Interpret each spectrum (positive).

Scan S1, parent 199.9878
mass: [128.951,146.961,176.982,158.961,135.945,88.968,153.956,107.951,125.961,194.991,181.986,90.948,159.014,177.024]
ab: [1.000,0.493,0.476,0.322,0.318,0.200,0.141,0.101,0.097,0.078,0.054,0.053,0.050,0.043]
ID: Likely inorganic or metal-containing ion. Confidence 0.80. tR 0.5 min.

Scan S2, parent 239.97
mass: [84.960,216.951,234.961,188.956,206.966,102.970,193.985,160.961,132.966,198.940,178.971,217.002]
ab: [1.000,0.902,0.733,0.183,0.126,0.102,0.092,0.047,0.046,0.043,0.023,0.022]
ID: Likely inorganic or metal-containing ion. Confidence 0.80. tR 0.6 min.

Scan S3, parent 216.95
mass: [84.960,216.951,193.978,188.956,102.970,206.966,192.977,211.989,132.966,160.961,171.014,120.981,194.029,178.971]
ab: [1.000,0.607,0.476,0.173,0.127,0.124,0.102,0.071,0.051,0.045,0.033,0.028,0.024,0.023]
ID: Likely inorganic or metal-containing ion. Confidence 0.80. tR 0.6 min.

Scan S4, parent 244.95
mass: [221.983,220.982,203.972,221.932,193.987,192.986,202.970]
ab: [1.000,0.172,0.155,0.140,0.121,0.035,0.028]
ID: Likely inorganic or metal-containing ion. Confidence 0.80. tR 0.6 min.

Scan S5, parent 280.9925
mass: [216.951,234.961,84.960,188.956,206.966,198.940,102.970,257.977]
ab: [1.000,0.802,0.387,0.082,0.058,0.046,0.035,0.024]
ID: Likely inorganic or metal-containing ion. Confidence 0.80. tR 0.6 min.

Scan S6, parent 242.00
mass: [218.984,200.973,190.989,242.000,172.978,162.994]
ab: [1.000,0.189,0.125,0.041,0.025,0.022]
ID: Likely inorganic or metal-containing ion. Confidence 0.80. tR 0.6 min.

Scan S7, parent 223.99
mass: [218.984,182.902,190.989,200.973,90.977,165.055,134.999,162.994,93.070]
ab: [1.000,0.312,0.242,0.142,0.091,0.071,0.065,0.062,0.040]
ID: Likely inorganic or metal-containing ion. Confidence 0.80. tR 0.6 min.

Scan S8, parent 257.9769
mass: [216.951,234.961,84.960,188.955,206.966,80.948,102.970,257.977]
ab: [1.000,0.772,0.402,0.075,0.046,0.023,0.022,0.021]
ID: Likely inorganic or metal-containing ion. Confidence 0.80. tR 0.6 min.

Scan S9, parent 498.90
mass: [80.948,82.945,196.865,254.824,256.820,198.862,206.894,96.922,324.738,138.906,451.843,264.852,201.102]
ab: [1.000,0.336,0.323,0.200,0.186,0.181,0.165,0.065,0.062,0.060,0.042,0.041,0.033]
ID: Likely inorganic or metal-containing ion. Confidence 0.80. tR 0.6 min.

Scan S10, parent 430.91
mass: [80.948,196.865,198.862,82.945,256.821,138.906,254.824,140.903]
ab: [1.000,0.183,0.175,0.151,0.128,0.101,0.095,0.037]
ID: Likely inorganic or metal-containing ion. Confidence 0.80. tR 0.6 min.

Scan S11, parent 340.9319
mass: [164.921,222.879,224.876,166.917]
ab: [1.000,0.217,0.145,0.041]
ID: Likely inorganic or metal-containing ion. Confidence 0.80. tR 0.6 min.

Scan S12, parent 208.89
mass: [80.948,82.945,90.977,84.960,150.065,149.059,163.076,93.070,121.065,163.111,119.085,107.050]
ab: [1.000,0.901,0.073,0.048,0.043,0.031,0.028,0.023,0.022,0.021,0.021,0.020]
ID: Likely inorganic or metal-containing ion. Confidence 0.80. tR 0.6 min.

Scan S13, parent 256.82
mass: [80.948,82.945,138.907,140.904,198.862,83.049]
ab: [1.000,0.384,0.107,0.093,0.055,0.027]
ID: Likely inorganic or metal-containing ion. Confidence 0.80. tR 0.7 min.

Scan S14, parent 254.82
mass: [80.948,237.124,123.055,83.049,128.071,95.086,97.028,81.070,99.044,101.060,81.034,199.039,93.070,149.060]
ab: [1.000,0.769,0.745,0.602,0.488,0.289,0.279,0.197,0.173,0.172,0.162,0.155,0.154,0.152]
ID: Formula: undetermined. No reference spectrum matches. tR 0.7 min.

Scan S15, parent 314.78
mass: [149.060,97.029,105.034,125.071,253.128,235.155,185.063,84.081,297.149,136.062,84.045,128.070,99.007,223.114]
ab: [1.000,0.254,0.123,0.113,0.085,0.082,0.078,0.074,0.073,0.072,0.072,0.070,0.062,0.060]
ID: By mass alone: 99.007 C4H3O3+, 97.029 C5H5O2+, 84.081 C5H10N+, 84.045 C4H6NO+. Formula: undetermined. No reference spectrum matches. tR 0.7 min.

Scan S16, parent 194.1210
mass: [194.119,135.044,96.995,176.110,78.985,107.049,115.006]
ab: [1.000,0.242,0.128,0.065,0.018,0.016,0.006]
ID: Formula: undetermined. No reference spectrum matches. tR 0.7 min.

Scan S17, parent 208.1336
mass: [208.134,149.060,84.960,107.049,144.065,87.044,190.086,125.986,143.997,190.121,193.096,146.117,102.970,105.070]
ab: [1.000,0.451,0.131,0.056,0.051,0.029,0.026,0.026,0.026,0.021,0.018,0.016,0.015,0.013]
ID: By mass alone: 107.049 C7H7O+, 87.044 C4H7O2+. Formula: undetermined. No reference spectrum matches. tR 0.7 min.

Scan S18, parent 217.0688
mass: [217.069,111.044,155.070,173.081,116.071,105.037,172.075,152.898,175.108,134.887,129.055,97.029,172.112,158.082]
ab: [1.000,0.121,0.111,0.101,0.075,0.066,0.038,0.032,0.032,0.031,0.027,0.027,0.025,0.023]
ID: By mass alone: 155.070 C8H11O3+, 111.044 C6H7O2+. Formula: undetermined. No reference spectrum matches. tR 0.7 min.

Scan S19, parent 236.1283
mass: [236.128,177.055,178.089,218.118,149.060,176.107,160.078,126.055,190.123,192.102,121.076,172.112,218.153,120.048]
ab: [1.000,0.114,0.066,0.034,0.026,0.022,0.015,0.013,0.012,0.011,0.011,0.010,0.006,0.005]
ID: By mass alone: 172.112 C12H14N+, 126.055 C6H8NO2+. Formula: undetermined. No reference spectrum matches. tR 0.7 min.

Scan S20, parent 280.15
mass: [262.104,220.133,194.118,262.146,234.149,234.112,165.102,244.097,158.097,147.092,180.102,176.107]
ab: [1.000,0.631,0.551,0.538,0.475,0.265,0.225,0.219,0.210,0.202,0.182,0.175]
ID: By mass alone: 158.097 C11H12N+. Formula: undetermined. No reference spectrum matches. tR 0.7 min.

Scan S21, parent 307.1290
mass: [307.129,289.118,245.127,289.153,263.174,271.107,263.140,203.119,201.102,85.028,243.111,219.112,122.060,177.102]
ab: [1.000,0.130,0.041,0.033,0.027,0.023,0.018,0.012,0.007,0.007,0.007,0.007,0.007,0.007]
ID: By mass alone: 122.060 C7H8NO+, 85.028 C4H5O2+. Formula: undetermined. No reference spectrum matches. tR 0.7 min.

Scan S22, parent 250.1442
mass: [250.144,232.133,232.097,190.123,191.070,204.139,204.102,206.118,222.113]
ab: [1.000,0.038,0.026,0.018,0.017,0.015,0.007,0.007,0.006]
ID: Formula: undetermined. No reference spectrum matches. tR 0.7 min.

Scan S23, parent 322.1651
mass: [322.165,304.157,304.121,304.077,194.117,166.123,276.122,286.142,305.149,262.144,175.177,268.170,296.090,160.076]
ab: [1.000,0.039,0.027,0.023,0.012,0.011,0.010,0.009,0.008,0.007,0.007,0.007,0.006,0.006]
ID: By mass alone: 166.123 C10H16NO+. Formula: undetermined. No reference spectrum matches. tR 0.7 min.

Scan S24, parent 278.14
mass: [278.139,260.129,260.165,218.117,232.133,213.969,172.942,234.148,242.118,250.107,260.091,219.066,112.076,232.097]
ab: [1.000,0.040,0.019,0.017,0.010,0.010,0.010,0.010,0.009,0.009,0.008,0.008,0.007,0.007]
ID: By mass alone: 112.076 C6H10NO+. Formula: undetermined. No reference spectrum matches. tR 0.7 min.

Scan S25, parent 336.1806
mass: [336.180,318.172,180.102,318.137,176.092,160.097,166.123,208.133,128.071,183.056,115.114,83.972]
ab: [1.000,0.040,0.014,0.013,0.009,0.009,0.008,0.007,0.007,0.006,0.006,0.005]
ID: By mass alone: 166.123 C10H16NO+, 160.097 C7H14NO3+, 128.071 C6H10NO2+. Formula: undetermined. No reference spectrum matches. tR 0.7 min.

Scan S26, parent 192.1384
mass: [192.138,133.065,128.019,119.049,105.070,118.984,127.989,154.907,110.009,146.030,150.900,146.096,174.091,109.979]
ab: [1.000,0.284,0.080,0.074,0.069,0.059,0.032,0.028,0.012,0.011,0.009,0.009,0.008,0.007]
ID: By mass alone: 105.070 C8H9+. Formula: undetermined. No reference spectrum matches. tR 0.7 min.

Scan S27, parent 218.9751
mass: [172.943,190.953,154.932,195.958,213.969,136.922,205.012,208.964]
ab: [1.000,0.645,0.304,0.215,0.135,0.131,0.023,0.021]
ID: Likely inorganic or metal-containing ion. Confidence 0.80. tR 0.7 min.

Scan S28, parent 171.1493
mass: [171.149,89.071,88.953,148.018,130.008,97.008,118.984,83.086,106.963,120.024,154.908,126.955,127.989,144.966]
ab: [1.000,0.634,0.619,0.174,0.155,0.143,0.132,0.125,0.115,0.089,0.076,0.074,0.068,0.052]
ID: By mass alone: 89.071 C3H9N2O+, 83.086 C6H11+. Formula: undetermined. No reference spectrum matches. tR 0.7 min.

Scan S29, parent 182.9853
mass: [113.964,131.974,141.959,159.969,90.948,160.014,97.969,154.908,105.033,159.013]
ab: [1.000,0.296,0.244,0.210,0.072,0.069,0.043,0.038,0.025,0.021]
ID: Likely inorganic or metal-containing ion. Confidence 0.80. tR 0.8 min.

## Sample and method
Source given for the study: environmental samples
MS platform: Q Exactive
Run details: setting: coral reef; material: coral reef seawater dissolved organic matter; extract: PPL solid phase extraction
Project: Coral Reef DOM - HRAMP
Tags: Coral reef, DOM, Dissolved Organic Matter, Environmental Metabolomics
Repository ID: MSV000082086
